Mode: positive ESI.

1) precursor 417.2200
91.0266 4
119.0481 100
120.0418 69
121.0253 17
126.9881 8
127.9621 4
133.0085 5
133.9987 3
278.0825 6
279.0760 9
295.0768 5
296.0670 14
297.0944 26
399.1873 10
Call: Best ion formula, uncertain: C23H33N2O3S+. A better scan would help confirm this. Much of the strong signal is not assigned to this ion. Observed at 9.9 min.

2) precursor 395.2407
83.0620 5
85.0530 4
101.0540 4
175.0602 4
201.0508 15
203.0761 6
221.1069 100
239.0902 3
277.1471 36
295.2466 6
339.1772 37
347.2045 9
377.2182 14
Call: Best ion formula, uncertain: C22H35O6+. This ion alone may not settle the call. Much of the strong signal is not assigned to this ion. Observed at 9.6 min.

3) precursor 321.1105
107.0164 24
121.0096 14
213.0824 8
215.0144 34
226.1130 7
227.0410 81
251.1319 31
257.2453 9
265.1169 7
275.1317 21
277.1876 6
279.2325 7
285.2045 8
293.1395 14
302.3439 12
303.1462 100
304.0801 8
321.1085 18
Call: Composition C20H17O4+; not identified further. A better scan would help confirm this. Much of the strong signal is not assigned to this ion. Observed at 9.3 min.

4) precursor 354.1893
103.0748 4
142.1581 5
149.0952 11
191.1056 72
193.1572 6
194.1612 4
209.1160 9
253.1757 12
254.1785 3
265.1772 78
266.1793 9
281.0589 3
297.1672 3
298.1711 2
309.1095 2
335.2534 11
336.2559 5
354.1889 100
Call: Fragments with one fitting formula: 142.1581 C9H20N+. Observed at 9.5 min.

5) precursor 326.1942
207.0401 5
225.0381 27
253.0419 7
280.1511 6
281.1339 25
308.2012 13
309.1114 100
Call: Best ion formula, uncertain: C17H28NO5+. A better scan would help confirm this. Much of the strong signal is not assigned to this ion. Observed at 9.9 min.

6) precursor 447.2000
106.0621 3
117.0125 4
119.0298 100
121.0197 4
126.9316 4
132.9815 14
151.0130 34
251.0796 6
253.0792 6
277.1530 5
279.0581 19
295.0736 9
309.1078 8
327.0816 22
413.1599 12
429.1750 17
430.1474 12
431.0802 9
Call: Best ion formula, uncertain: C24H31O8+. A better scan would help confirm this. Much of the strong signal is not assigned to this ion. Observed at 8.7 min.

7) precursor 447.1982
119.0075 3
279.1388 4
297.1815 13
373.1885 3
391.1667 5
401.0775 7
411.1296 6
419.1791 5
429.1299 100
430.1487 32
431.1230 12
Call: Best ion formula, uncertain: C24H31O8+. A better scan would help confirm this. Much of the strong signal is not assigned to this ion. Observed at 9.7 min.

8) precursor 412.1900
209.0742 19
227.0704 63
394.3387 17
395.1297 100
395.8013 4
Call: Composition C21H31ClNO5+; not identified further. A better scan would help confirm this. Much of the strong signal is not assigned to this ion. Observed at 8.9 min.

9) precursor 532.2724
303.2109 6 C23H27+
397.1772 4
411.0737 3
413.2140 6 C21H33O8+ loss of C4H9NO3
415.3320 4
441.1555 24
453.3265 8
459.2583 11 C23H39O9+ loss of C2H3NO2
471.2366 5
486.1837 5
496.3206 3
497.2333 98 C25H37O10+ loss of H2O + NH3
502.2567 5 C24H40NO10+ loss of CH2O
504.1674 7
514.2573 27 C25H40NO10+ loss of H2O
515.2259 100
516.0157 5
523.4911 6
Call: Best ion formula, uncertain: C25H42NO11+. This ion alone may not settle the call. Estimated probability 0.58. Observed at 8.9 min.

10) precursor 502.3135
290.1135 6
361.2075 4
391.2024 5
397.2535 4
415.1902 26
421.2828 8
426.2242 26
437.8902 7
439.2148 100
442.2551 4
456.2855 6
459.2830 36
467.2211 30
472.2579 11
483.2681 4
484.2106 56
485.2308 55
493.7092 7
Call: Composition C29H44NO6+; not identified further. A better scan would help confirm this. Much of the strong signal is not assigned to this ion. Observed at 9.9 min.

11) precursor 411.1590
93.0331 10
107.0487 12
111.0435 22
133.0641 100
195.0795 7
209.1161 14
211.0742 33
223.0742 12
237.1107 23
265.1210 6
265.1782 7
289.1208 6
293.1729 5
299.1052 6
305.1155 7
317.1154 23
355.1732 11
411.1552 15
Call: Ranked ion formulas (unconfirmed): C24H27O4S+, score 0.19. Observed at 9.4 min.

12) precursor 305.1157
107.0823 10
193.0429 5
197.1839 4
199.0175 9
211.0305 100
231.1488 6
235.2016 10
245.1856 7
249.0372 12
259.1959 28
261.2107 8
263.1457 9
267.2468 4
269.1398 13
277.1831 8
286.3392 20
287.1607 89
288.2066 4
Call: Composition C20H17O3+; not identified further. A better scan would help confirm this. Much of the strong signal is not assigned to this ion. Observed at 9.2 min.

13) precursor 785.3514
355.0418 9
395.0718 11
413.1401 58
414.1987 12
453.1474 54 C14H29O16+
454.1482 11
541.1972 84
542.1861 21
581.2151 66 C26H38NaO13+
582.2173 18
599.2244 100
600.3474 32
631.5629 6
639.2552 61 C29H44NaO14+ loss of C7H14O3
640.2163 18
750.4141 11
767.3344 40 C36H56NaO16+ loss of H2O
768.2895 18
Call: C36H58NaO17+; most likely C36H58O17 as [M+Na]+. No structure assigned. A better scan would help confirm this. Estimated probability 0.86. Observed at 9.0 min.

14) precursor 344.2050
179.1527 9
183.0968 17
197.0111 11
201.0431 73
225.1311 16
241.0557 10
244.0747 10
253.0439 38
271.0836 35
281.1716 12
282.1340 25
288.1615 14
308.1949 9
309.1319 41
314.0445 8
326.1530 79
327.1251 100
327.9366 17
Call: Best ion formula, uncertain: C17H30NO6+. A better scan would help confirm this. Much of the strong signal is not assigned to this ion. Observed at 9.3 min.

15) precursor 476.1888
105.0692 4 C8H9+
106.0772 4
117.0692 4 C9H9+
118.0770 11
119.0849 100 C9H11+
133.0641 18 C9H9O+
134.0719 17
135.0796 16 C9H11O+
180.0644 6 C9H10NO3+
238.0484 5 C14H8NO3+
Call: Best ion formula, uncertain: C24H30NO9+. This ion alone may not settle the call. Estimated probability 0.53. Observed at 9.7 min.

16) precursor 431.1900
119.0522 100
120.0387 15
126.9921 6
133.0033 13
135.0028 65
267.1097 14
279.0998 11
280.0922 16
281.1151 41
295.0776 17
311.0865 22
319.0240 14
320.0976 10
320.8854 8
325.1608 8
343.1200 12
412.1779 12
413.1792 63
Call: Neutral losses: H2O to 413.1792. Ranked ion formulas (unconfirmed): C22H25F2N4O3+, score 0.22; C24H26F3N2O2+, score 0.09. Observed at 9.2 min.

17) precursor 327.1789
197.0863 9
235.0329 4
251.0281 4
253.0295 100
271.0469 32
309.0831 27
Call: Best ion formula, uncertain: C17H27O6+. A better scan would help confirm this. Much of the strong signal is not assigned to this ion. Observed at 9.1 min.

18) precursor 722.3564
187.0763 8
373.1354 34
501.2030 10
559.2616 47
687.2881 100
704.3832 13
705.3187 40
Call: Best ion formula, uncertain: C33H56NO16+. A better scan would help confirm this. Observed at 8.7 min.

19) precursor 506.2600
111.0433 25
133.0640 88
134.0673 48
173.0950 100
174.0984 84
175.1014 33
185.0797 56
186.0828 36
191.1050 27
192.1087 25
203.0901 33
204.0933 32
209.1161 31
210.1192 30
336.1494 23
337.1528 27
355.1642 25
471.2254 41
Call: Neutral losses: H2O + NH3 to 471.2254. Observed at 9.4 min.

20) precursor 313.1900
101.0593 16 C5H9O2+
107.0850 17 C8H11+
123.0796 15 C8H11O+ loss of C11H14N2O
149.0590 20 C9H9O2+ loss of C10H16N2
149.0952 27 C10H13O+ loss of C9H12N2O
167.1056 42 C10H15O2+ loss of C9H10N2
195.1007 33
209.1161 48
210.1194 55
211.1219 100 C14H15N2+ loss of C5H10O2
237.1109 18
238.1138 36
239.1167 94 C15H15N2O+ loss of C4H10O
249.1448 19
285.1213 28
285.1668 25
295.1661 21
313.1895 35 C19H25N2O2+ (precursor)
Call: Best ion formula, uncertain: C19H25N2O2+. Estimated probability 0.54. Observed at 9.6 min.

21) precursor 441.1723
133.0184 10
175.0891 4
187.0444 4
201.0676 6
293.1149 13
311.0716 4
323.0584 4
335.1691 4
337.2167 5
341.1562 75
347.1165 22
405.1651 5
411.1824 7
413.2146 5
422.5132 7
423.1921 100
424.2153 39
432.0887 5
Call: Best ion formula, uncertain: C21H29O10+. A better scan would help confirm this. Much of the strong signal is not assigned to this ion. Observed at 8.9 min.

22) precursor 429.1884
119.0361 3
133.0105 14
279.0995 100 C18H15O3+ loss of C6H14O4
411.1811 70 C24H27O6+ loss of H2O
Call: Composition C24H29O7+; not identified further. A better scan would help confirm this. Estimated probability 0.91. Observed at 9.6 min.

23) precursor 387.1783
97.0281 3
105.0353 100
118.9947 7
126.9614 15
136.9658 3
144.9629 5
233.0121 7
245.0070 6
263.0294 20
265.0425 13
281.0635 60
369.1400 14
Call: Best ion formula, uncertain: C22H27O6+. A better scan would help confirm this. Much of the strong signal is not assigned to this ion. Observed at 9.4 min.

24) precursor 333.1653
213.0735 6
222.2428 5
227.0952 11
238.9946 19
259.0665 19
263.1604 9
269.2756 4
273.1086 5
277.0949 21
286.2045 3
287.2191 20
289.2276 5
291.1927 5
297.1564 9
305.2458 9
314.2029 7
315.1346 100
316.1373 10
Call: Best ion formula, uncertain: C17H26NaO5+. A better scan would help confirm this. Much of the strong signal is not assigned to this ion. Observed at 9.5 min.

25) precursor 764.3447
101.0228 8 C4H5O3+
113.0591 100 C6H9O2+
133.0641 7 C9H9O+
135.0799 8 C9H11O+
159.0642 15 C7H11O4+
173.0951 46 C12H13O+
175.0591 6 C7H11O5+
191.1055 5 C12H15O2+
209.1171 6 C12H17O3+
233.1024 4 C10H17O6+
291.1204 4
305.1514 5 C21H21O2+
309.1300 4
349.1629 6 C19H25O6+
605.5490 5
Call: C38H54NO15+; most likely C38H50O15 as [M+NH4]+. No structure assigned. Estimated probability 0.73. Observed at 9.6 min.

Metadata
Sample origin: Homo sapiens
Mass spectrometer: LTQ Orbitrap Velos
Study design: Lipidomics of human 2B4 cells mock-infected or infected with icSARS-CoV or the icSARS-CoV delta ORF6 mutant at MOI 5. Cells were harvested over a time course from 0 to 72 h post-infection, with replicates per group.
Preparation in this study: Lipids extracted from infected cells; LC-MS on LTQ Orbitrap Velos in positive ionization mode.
Strain: 2B4
Method: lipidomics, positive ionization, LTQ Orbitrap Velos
Dose: MOI 5
Material: cells
Treatment: mock infection
Time: 12 h post-infection
Project: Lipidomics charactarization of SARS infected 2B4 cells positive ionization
Tags: proteomics
Repository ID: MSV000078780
